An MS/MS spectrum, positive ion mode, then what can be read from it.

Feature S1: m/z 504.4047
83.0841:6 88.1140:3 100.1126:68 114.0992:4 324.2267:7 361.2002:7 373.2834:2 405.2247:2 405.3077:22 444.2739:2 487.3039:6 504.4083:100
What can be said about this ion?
Best ion formula, uncertain: C31H54NO4+. This scan alone may not settle the call. Confidence 0.71. Retention 254 s.
Peak formulas, by exact mass: m/z 100.1126 C6H14N+ | m/z 504.4083 C31H54NO4+ (precursor)

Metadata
Organism or sample type: Homo sapiens
This injection: clinical group: scleroderma, low risk of PAH; method: reversed-phase LC-MS, positive mode, QTOF; material: plasma; treatment: peak exercise
Project: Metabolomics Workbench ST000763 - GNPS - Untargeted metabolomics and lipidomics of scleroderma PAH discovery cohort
